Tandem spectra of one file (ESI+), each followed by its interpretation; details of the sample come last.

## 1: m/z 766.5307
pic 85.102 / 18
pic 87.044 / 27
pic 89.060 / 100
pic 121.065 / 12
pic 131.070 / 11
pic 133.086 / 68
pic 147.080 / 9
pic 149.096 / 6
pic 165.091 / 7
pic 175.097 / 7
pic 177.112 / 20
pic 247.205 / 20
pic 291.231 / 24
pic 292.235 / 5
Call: [M+NH4]+ of C39H72O13; a weak lead is CCCCCCCCCc1ccc(OCCOCCOCCOCCOCCOCCOCCOCCOCCOCCOCCOCCO)cc1 or something close to it. (p = 0.52). RT 324 s.
Peaks:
85.102 C6H13+
87.044 C4H7O2+
89.060 C4H9O2+
121.065 C8H9O+
131.070 C6H11O3+
133.086 C6H13O3+
147.080 C10H11O+
149.096 C10H13O+
165.091 C10H13O2+
175.097 C8H15O4+
177.112 C8H17O4+
247.205 C17H27O+
291.231 C19H31O2+
Candidates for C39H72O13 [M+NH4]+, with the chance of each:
CCCCCCCCCc1ccc(OCCOCCOCCOCCOCCOCCOCCOCCOCCOCCOCCOCCO)cc1 (33%)
CCCCCCC(C)(C)c1ccc(OCCOCCOCCOCCOCCOCCOCCOCCOCCOCCOCCOCCO)cc1 (4%)
something else (63%)

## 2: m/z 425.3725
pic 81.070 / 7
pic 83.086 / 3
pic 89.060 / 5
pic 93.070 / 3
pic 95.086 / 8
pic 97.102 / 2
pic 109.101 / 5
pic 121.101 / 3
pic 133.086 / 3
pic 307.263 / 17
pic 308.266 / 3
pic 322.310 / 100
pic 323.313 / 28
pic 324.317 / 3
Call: [M+H]+ of C25H48N2O3; a weak lead is CCCCCCCCC=CCCCCCCCC(=O)NCCC[N+](C)(C)CC(=O)[O-] or something close to it. Class: Carboxylic acids and derivatives. (p = 0.60). RT 322 s.
Peaks:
81.070 C6H9+
95.086 C7H11+
109.101 C8H13+
307.263 C20H35O2+ (loss of C5H14N2O)
322.310 C21H40NO+ (loss of C4H9NO2)
Candidates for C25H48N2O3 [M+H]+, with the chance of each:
CCCCCCCCC=CCCCCCCCC(=O)NCCC[N+](C)(C)CC(=O)[O-] (60%)
something else (40%)

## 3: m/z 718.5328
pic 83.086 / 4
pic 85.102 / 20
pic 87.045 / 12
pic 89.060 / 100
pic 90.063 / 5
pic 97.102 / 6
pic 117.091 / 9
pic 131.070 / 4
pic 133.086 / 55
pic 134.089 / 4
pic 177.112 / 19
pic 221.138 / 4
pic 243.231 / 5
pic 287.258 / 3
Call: [M+NH4]+ of C35H72O13; a weak lead is CCCCCCCCCCCOCCOCCOCCOCCOCCOCCOCCOCCOCCOCCOCCOCCO or something close to it. Class: Organooxygen compounds. This scan alone may not settle the call. (p = 0.59). RT 321 s.
Peaks:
85.102 C6H13+
87.045 C4H7O2+
89.060 C4H9O2+
97.102 C7H13+
117.091 C6H13O2+
133.086 C6H13O3+
177.112 C8H17O4+
243.231 C15H31O2+
Candidates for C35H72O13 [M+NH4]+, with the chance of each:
CCCCCCCCCCCOCCOCCOCCOCCOCCOCCOCCOCCOCCOCCOCCOCCO (59%)
something else (41%)

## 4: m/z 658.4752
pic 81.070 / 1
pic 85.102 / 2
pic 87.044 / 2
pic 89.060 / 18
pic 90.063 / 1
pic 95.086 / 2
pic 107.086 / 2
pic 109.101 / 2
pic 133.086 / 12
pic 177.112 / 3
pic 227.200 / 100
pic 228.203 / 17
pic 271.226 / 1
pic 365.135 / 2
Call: [M+NH4]+ of C32H64O12; a weak lead is CCCCCCCCCCCC(=O)OCCOCCOCCOCCOCCOCCOCCOCCOCCOCCO or something close to it. Class: Fatty Acyls. (p = 0.69). RT 322 s.
Peaks:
89.060 C4H9O2+
133.086 C6H13O3+
227.200 C14H27O2+
Candidates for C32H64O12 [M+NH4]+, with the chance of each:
CCCCCCCCCCCC(=O)OCCOCCOCCOCCOCCOCCOCCOCCOCCOCCO (69%)
something else (31%)

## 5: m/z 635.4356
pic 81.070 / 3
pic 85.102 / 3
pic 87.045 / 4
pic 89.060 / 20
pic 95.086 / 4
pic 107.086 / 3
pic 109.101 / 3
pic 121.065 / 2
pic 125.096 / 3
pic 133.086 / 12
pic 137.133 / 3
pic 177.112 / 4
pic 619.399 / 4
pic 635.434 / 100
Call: [M+Na]+ of C31H64O11; a weak lead is CCCCCCCCCCCOCCOCCOCCOCCOCCOCCOCCOCCOCCOCCO or something close to it. Class: Organooxygen compounds. Another ion of the same compound would help confirm this. (p = 0.53). RT 323 s.
Peaks:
81.070 C6H9+
85.102 C6H13+
87.045 C4H7O2+
89.060 C4H9O2+
95.086 C7H11+
107.086 C8H11+
109.101 C8H13+
121.065 C8H9O+
125.096 C8H13O+
133.086 C6H13O3+
137.133 C10H17+
177.112 C8H17O4+
635.434 C31H64NaO11+ precursor

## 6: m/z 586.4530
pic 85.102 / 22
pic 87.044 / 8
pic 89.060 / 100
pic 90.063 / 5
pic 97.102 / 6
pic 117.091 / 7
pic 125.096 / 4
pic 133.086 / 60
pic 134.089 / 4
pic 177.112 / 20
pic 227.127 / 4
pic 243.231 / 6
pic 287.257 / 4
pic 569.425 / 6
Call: [M+NH4]+ of C29H60O10; a weak lead is CCCCCCCCCCCOCCOCCOCCOCCOCCOCCOCCOCCOCCO or something close to it. Class: Organooxygen compounds. (p = 0.60). RT 323 s.
Peaks:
85.102 C6H13+
87.044 C4H7O2+
89.060 C4H9O2+
97.102 C7H13+
117.091 C6H13O2+
133.086 C6H13O3+
177.112 C8H17O4+
227.127 C12H19O4+
243.231 C15H31O2+
287.257 C17H35O3+
569.425 C29H61O10+ (loss of NH3)
Candidates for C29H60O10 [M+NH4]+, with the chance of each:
CCCCCCCCCCCOCCOCCOCCOCCOCCOCCOCCOCCOCCO (60%)
something else (40%)

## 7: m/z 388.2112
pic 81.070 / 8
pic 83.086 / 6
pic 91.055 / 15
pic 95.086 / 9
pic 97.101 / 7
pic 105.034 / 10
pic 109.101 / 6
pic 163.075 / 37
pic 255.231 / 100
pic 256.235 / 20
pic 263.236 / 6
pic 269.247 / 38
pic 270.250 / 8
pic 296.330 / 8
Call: C22H30NO5+; most likely C22H26O5 as [M+NH4]+. No structure assigned. Some main peaks are unassigned, so the spectrum may be mixed. RT 321 s.

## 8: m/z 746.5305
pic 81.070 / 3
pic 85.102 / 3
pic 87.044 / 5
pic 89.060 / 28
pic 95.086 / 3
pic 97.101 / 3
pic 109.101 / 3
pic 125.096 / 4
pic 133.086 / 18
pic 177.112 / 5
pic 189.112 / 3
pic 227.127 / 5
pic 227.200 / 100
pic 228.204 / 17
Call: Tentative formulas, best first: C40H77NO9P+ 0.31. By mass alone: 89.060 C4H9O2+, 87.044 C4H7O2+. RT 322 s.

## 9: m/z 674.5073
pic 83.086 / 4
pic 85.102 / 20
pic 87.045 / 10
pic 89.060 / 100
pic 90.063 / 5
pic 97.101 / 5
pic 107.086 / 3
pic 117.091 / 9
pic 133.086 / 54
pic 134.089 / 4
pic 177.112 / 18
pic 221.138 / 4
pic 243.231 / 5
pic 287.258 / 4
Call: [M+NH4]+ of C33H68O12; a weak lead is CCCCCCCCCCCOCCOCCOCCOCCOCCOCCOCCOCCOCCOCCOCCO or something close to it. Class: Organooxygen compounds. (p = 0.61). RT 322 s.
Peaks:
85.102 C6H13+
87.045 C4H7O2+
89.060 C4H9O2+
97.101 C7H13+
117.091 C6H13O2+
133.086 C6H13O3+
177.112 C8H17O4+
243.231 C15H31O2+
Candidates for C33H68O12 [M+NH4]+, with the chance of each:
CCCCCCCCCCCOCCOCCOCCOCCOCCOCCOCCOCCOCCOCCOCCO (61%)
something else (39%)

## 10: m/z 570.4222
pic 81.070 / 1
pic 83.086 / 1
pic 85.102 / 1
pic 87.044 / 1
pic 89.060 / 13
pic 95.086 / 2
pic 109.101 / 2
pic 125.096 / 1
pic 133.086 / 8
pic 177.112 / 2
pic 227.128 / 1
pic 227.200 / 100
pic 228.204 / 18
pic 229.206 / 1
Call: Likely CCCCCCCCCCCC(=O)OCCOCCOCCOCCOCCOCCOCCOCCO or a close isomer (C28H56O10, [M+NH4]+). Class: Fatty Acyls. (p = 0.76). RT 324 s.
Peaks:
89.060 C4H9O2+
133.086 C6H13O3+
227.200 C14H27O2+
Candidates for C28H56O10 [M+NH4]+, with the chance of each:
CCCCCCCCCCCC(=O)OCCOCCOCCOCCOCCOCCOCCOCCO (76%)
something else (24%)

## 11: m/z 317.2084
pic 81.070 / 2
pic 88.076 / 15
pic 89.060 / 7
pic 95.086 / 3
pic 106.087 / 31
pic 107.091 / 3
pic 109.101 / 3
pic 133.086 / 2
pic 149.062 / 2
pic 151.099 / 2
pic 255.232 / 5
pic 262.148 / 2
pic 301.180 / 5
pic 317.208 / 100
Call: Ion formula probably C18H30NaO3+. This scan alone may not settle the call. RT 321 s.

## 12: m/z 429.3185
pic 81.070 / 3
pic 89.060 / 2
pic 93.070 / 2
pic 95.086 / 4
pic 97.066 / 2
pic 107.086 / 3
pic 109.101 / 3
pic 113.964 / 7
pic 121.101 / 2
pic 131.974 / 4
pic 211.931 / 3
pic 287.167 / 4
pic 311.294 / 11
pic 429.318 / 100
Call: [M+Na]+ of C22H46O6; a weak lead is Laureth-5, CCCCCCCCCCCCOCCOCCOCCOCCOCCO or something close to it. Class: Organooxygen compounds. Another ion of the same compound would help confirm this. (p = 0.55). RT 321 s.
Peaks:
81.070 C6H9+
93.070 C7H9+
95.086 C7H11+
107.086 C8H11+
109.101 C8H13+
121.101 C9H13+
311.294 C20H39O2+ (loss of C2H7NaO4)
429.318 C22H46NaO6+ precursor

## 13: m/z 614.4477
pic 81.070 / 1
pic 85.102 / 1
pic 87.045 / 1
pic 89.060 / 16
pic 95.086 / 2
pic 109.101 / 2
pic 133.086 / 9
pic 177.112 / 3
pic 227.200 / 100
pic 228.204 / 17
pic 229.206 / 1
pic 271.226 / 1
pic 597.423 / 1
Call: [M+NH4]+ of C30H60O11; a weak lead is CCCCCCCCCCCC(=O)OCCOCCOCCOCCOCCOCCOCCOCCOCCO or something close to it. Class: Fatty Acyls. (p = 0.62). RT 323 s.
Peaks:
89.060 C4H9O2+
133.086 C6H13O3+
227.200 C14H27O2+
Candidates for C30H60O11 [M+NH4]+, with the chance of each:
CCCCCCCCCCCC(=O)OCCOCCOCCOCCOCCOCCOCCOCCOCCO (62%)
something else (38%)

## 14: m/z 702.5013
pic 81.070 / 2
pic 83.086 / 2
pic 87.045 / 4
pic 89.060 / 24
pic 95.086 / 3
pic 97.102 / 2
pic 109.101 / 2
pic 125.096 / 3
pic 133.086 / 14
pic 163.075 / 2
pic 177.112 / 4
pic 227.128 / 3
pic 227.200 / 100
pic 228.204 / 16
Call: Likely CCCCCCCCCCCC(=O)OCCOCCOCCOCCOCCOCCOCCOCCOCCOCCOCCO or a close isomer (C34H68O13, [M+NH4]+). Class: Fatty Acyls. (p = 0.74). RT 322 s.
Peaks:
89.060 C4H9O2+
133.086 C6H13O3+
177.112 C8H17O4+
227.200 C14H27O2+
Candidates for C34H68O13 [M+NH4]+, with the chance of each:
CCCCCCCCCCCC(=O)OCCOCCOCCOCCOCCOCCOCCOCCOCCOCCOCCO (74%)
something else (26%)

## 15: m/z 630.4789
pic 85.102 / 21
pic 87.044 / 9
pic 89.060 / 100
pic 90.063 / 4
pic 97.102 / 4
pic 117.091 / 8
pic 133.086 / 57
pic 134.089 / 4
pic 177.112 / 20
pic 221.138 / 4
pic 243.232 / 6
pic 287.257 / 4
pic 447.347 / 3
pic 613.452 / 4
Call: [M+NH4]+ of C31H64O11; a weak lead is CCCCCCCCCCCOCCOCCOCCOCCOCCOCCOCCOCCOCCOCCO or something close to it. Class: Organooxygen compounds. (p = 0.57). RT 322 s.
Peaks:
85.102 C6H13+
87.044 C4H7O2+
89.060 C4H9O2+
97.102 C7H13+
117.091 C6H13O2+
133.086 C6H13O3+
177.112 C8H17O4+
243.232 C15H31O2+
287.257 C17H35O3+
613.452 C31H65O11+ (loss of NH3)
Candidates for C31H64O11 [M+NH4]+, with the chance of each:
CCCCCCCCCCCOCCOCCOCCOCCOCCOCCOCCOCCOCCOCCO (57%)
something else (43%)

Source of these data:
Listed for the study as a whole: Homo sapiens, environmental samples
Instrument: Orbitrap (Q-Exactive)
Study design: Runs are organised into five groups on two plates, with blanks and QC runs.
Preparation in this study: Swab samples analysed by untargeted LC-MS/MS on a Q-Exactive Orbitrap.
Material: swab
Accession: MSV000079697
